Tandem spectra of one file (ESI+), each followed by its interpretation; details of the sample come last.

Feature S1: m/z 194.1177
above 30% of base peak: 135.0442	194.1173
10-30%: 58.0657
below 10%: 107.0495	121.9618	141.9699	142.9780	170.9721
[M]+ of C11H16NO2; best candidate, uncertain: (4-carboxyphenyl)methyl-trimethylazanium, C[N+](C)(C)Cc1ccc(C(=O)O)cc1. Eluted at 6.4 min.
Structure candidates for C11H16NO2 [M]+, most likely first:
- (4-carboxyphenyl)methyl-trimethylazanium, C[N+](C)(C)Cc1ccc(C(=O)O)cc1: 0.57
- (3-carboxyphenyl)methyl-trimethylazanium, C[N+](C)(C)Cc1cccc(C(=O)O)c1: 0.06
- other: 0.37
Annotated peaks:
- 58.0657 C3H8N+
- 107.0495 C7H7O+ (loss of C4H9NO)
- 135.0442 C8H7O2+ (loss of C3H9N)
- 194.1173 C11H16NO2+ (precursor)

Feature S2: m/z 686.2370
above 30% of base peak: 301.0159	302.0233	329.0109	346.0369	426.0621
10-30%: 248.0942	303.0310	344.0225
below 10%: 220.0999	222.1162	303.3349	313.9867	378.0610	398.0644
Ion formula probably C33H43BrN5O6+. What was isolated is the M+2 isotope of that ion. Eluted at 6.5 min.

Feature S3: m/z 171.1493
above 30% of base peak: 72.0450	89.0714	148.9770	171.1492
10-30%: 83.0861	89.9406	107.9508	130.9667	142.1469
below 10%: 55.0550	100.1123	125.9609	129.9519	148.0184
Ion C9H19N2O+, likely [M+H]+ of C9H18N2O; structure open. Eluted at 6.5 min.
Structure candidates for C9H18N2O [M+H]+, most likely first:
- 3-Cyclohexyl-1,1-dimethylurea, CN(C)C(=O)NC1CCCCC1: 0.49
- other: 0.51
Annotated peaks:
- 55.0550 C4H7+
- 72.0450 C3H6NO+ (loss of C6H13N)
- 83.0861 C6H11+ (loss of C3H8N2O)
- 89.0714 C3H9N2O+ (loss of C6H10)
- 100.1123 C6H14N+ (loss of C3H5NO)
- 171.1492 C9H19N2O+ (precursor)

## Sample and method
Instrument: Q Exactive HF
Preparation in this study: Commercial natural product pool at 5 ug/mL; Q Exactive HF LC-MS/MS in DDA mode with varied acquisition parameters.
Sample metadata: material: commercial natural products pool; method: DDA, Top 10; dose: 5 ug/mL
Project: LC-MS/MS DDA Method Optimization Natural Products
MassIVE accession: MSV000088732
